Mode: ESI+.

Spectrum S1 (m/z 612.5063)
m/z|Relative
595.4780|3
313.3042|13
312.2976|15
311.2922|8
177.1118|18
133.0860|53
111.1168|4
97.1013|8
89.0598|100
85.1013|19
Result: [M+NH4]+ of C32H66O9; a weak lead is CCCCCCCCCCCCCCCCOCCOCCOCCOCCOCCOCCOCCOCCO or something close to it. Confidence 0.53. Elutes at 14.9 min.
Fragment ions: m/z 85.1013 C6H13+; m/z 97.1013 C7H13+
Structure candidates for C32H66O9 [M+NH4]+, most likely first: CCCCCCCCCCCCCCCCOCCOCCOCCOCCOCCOCCOCCOCCO 0.53; other 0.47

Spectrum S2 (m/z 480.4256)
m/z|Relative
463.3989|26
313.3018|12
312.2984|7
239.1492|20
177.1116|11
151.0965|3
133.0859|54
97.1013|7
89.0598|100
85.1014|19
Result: [M+NH4]+ of C26H54O6; a weak lead is 2-[2-[2-[2-(2-hexadecoxyethoxy)ethoxy]ethoxy]ethoxy]ethanol, CCCCCCCCCCCCCCCCOCCOCCOCCOCCOCCO or something close to it. Class: Organooxygen compounds. Confidence 0.69. Elutes at 15.0 min.
Fragment ions: m/z 85.1014 C6H13+; m/z 97.1013 C7H13+; m/z 239.1492 C10H23O6+; m/z 463.3989 C26H55O6+ (loss of NH3)
Structure candidates for C26H54O6 [M+NH4]+, most likely first: 2-[2-[2-[2-(2-hexadecoxyethoxy)ethoxy]ethoxy]ethoxy]ethanol, CCCCCCCCCCCCCCCCOCCOCCOCCOCCOCCO 0.69; other 0.31

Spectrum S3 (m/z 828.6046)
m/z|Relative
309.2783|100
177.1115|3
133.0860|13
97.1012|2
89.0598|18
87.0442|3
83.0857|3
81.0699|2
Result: [M+NH4]+ of C42H82O14; a weak lead is CCCCCCCCC=CCCCCCCCC(=O)OCCOCCOCCOCCOCCOCCOCCOCCOCCOCCOCCOCCO or something close to it. Confidence 0.68. Elutes at 14.0 min.
Fragment ions: m/z 89.0598 C4H9O2+; m/z 133.0860 C6H13O3+; m/z 309.2783 C20H37O2+
Structure candidates for C42H82O14 [M+NH4]+, most likely first: CCCCCCCCC=CCCCCCCCC(=O)OCCOCCOCCOCCOCCOCCOCCOCCOCCOCCOCCOCCO 0.68; other 0.32

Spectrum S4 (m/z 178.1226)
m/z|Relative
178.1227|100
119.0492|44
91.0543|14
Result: The ion is C11H16NO+. Confidence 1.00. Elutes at 15.4 min.
Fragment ions: m/z 91.0543 C7H7+ (loss of C4H9NO); m/z 119.0492 C8H7O+ (loss of C3H9N); m/z 178.1227 precursor
Structure candidates for C11H16NO [M]+, most likely first: trimethyl(phenacyl)azanium, C[N+](C)(C)CC(=O)c1ccccc1 0.28; (2-formylphenyl)methyl-trimethylazanium, C[N+](C)(C)Cc1ccccc1C=O 0.18; [(E)-2-(4-hydroxyphenyl)ethenyl]-trimethylazanium, C[N+](C)(C)C=Cc1ccc(O)cc1 0.13; trimethyl-(4-methylbenzoyl)azanium, Cc1ccc(C(=O)[N+](C)(C)C)cc1 0.05; other 0.36

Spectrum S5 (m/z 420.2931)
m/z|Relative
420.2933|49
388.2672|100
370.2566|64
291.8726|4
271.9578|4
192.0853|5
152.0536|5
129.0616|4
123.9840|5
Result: Best ion formula, uncertain: C25H42NO2S+. This ion alone may not settle the call. Confidence 0.59. Elutes at 14.6 min.
Fragment ions: m/z 152.0536 C8H10NS+; m/z 192.0853 C11H14NS+; m/z 370.2566 C24H36NS+ (loss of CH6O2); m/z 388.2672 C24H38NOS+ (loss of CH4O); m/z 420.2933 precursor

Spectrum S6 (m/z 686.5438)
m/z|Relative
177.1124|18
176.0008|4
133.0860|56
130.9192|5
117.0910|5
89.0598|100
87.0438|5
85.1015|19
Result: C35H76NO11+; most likely C35H72O11 as [M+NH4]+. No structure assigned. This scan alone may not settle the call. Confidence 0.78. Elutes at 14.3 min.
Fragment ions: m/z 85.1015 C6H13+; m/z 87.0438 C4H7O2+; m/z 89.0598 C4H9O2+; m/z 117.0910 C6H13O2+; m/z 133.0860 C6H13O3+; m/z 177.1124 C8H17O4+
Structure candidates for C35H72O11 [M+NH4]+, most likely first: CCCCCCCCCCCCCCCOCCOCCOCCOCCOCCOCCOCCOCCOCCOCCO 0.44; other 0.56

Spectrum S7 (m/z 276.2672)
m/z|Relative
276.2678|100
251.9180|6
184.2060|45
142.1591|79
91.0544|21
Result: Tentatively Benzyl-tributylammonium, CCCC[N+](CCCC)(CCCC)Cc1ccccc1 (C19H34N, [M]+). Class: Benzene and substituted derivatives. Confidence 0.59. Elutes at 15.1 min.
Fragment ions: m/z 91.0544 C7H7+; m/z 142.1591 C9H20N+; m/z 184.2060 C12H26N+ (loss of C7H8); m/z 276.2678 precursor
Structure candidates for C19H34N [M]+, most likely first: Benzyl-tributylammonium, CCCC[N+](CCCC)(CCCC)Cc1ccccc1 0.59; other 0.41

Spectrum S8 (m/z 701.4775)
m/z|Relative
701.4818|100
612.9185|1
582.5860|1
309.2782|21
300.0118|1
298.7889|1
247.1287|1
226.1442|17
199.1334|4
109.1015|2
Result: [M+Na]+ of C36H70O11; a weak lead is CCCCCCCCC=CCCCCCCCC(=O)OCCOCCOCCOCCOCCOCCOCCOCCOCCO or something close to it. This ion alone may not settle the call. Confidence 0.55. Elutes at 14.1 min.
Fragment ions: m/z 109.1015 C8H13+; m/z 199.1334 C11H19O3+; m/z 701.4818 precursor

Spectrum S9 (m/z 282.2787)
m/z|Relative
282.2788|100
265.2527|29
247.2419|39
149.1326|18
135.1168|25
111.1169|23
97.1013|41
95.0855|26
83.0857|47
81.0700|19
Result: Tentatively the lipid FA 18:1 amide (C18H35NO, [M+H]+). Confidence 0.52. Elutes at 14.3 min.
Fragment ions: m/z 81.0700 C6H9+; m/z 83.0857 C6H11+; m/z 95.0855 C7H11+; m/z 97.1013 C7H13+; m/z 111.1169 C8H15+; m/z 135.1168 C10H15+; m/z 149.1326 C11H17+; m/z 247.2419 C18H31+ (loss of H2O + NH3); m/z 265.2527 C18H33O+ (loss of NH3); m/z 282.2788 precursor

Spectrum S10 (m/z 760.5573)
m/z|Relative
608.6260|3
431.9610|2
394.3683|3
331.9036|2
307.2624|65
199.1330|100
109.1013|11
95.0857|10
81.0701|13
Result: Small ions: 109.1013 C8H13+, 95.0857 C7H11+, 81.0701 C6H9+. Elutes at 13.9 min.

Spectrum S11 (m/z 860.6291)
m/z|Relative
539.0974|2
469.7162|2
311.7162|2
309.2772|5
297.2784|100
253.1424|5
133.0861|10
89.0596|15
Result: C43H90NO15+; most likely C43H86O15 as [M+NH4]+. No structure assigned. Confidence 0.79. Elutes at 14.3 min.
Fragment ions: m/z 89.0596 C4H9O2+; m/z 133.0861 C6H13O3+; m/z 253.1424 C14H21O4+; m/z 297.2784 C19H37O2+; m/z 309.2772 C20H37O2+
Structure candidates for C43H86O15 [M+NH4]+, most likely first: CCCCCCCCCCCCCCCCC(=O)OCCOCCOCCOCCOCCOCCOCCOCCOCCOCCOCCOCCOCCO (in silico) 0.18; other 0.82

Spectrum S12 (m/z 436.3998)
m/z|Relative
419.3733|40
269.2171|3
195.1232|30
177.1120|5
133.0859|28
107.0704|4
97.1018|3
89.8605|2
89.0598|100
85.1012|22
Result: Likely 2-[2-[2-(2-hexadecoxyethoxy)ethoxy]ethoxy]ethanol, CCCCCCCCCCCCCCCCOCCOCCOCCOCCO or a close isomer (C24H50O5, [M+NH4]+). Confidence 0.73. Elutes at 15.0 min.
Fragment ions: m/z 85.1012 C6H13+; m/z 107.0704 C4H11O3+; m/z 195.1232 C8H19O5+; m/z 419.3733 C24H51O5+ (loss of NH3)
Structure candidates for C24H50O5 [M+NH4]+, most likely first: 2-[2-[2-(2-hexadecoxyethoxy)ethoxy]ethoxy]ethanol, CCCCCCCCCCCCCCCCOCCOCCOCCOCCO 0.73; other 0.27

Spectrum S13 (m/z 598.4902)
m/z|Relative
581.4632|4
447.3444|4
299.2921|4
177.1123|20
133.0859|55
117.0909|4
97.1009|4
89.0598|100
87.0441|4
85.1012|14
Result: [M+NH4]+ of C31H64O9; a weak lead is CCCCCCCCCCCCCCCOCCOCCOCCOCCOCCOCCOCCOCCO or something close to it. Confidence 0.68. Elutes at 14.3 min.
Fragment ions: m/z 85.1012 C6H13+; m/z 87.0441 C4H7O2+; m/z 97.1009 C7H13+; m/z 581.4632 C31H65O9+ (loss of NH3)
Structure candidates for C31H64O9 [M+NH4]+, most likely first: CCCCCCCCCCCCCCCOCCOCCOCCOCCOCCOCCOCCOCCO 0.68; other 0.32

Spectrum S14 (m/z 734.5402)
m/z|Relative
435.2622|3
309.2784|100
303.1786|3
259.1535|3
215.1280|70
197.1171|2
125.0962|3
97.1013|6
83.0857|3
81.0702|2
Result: Candidate ion formulas, none certain: C39H76NO11+ 0.70. Assuming C39H76NO11+: fragment formulas: 309.2784 C20H37O2+, 215.1280 C11H19O4+, 97.1013 C7H13+. Elutes at 14.5 min.

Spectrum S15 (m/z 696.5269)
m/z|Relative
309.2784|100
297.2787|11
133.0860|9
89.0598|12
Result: [M+NH4]+ of C36H70O11; a weak lead is CCCCCCCCC=CCCCCCCCC(=O)OCCOCCOCCOCCOCCOCCOCCOCCOCCO or something close to it. Confidence 0.63. Elutes at 14.1 min.
Fragment ions: m/z 89.0598 C4H9O2+; m/z 133.0860 C6H13O3+; m/z 297.2787 C19H37O2+; m/z 309.2784 C20H37O2+
Structure candidates for C36H70O11 [M+NH4]+, most likely first: CCCCCCCCC=CCCCCCCCC(=O)OCCOCCOCCOCCOCCOCCOCCOCCOCCO 0.63; other 0.37
